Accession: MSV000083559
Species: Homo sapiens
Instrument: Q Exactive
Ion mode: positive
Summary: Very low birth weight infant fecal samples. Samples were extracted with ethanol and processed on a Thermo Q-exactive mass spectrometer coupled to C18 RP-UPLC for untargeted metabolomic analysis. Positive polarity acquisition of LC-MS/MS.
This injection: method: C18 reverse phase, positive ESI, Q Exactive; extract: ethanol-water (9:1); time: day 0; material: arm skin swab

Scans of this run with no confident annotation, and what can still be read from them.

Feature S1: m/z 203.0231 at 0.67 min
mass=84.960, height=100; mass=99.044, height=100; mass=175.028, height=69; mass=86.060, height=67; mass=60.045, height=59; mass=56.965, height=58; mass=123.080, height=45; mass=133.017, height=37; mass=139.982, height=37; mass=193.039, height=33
Precursor loses CO to 175.028, C6H10O4 to 56.965. Fragments with one fitting formula: 86.060 C4H8NO+, 60.045 C2H6NO+. No formula scored well. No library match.

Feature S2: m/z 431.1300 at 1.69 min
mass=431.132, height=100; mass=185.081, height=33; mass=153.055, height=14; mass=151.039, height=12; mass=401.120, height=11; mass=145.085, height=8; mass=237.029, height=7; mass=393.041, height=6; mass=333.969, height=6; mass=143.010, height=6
Precursor loses CH2O to 401.120. Formula candidates: C17H23N2O11+ (score 0.40, explains 85%). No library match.

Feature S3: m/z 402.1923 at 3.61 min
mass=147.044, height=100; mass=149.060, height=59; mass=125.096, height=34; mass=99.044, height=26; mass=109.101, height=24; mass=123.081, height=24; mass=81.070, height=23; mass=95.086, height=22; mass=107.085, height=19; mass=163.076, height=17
Formula candidates: C22H28NO6+ (score 0.58, explains 92%); C19H32NO6S+ (score 0.16, explains 96%). Assuming C22H28NO6+: main product ions: 163.076 C10H11O2+, 149.060 C9H9O2+, 147.044 C9H7O2+, 125.096 C8H13O+, 123.081 C8H11O+, 109.101 C8H13+, 107.085 C8H11+, 99.044 C5H7O2+, 95.086 C7H11+, 81.070 C6H9+. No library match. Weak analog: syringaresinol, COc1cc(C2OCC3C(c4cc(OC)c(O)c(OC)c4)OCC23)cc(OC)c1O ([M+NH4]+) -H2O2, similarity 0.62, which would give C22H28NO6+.

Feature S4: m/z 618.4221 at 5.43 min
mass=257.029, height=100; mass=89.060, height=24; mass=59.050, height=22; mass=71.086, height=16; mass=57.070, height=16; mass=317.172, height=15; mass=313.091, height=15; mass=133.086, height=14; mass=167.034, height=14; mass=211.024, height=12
Fragments with one fitting formula: 89.060 C4H9O2+, 71.086 C5H11+, 59.050 C3H7O+, 57.070 C4H9+. Often a marker: 89.060 (polyethylene glycol unit); isomers are possible. No formula scored well. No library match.
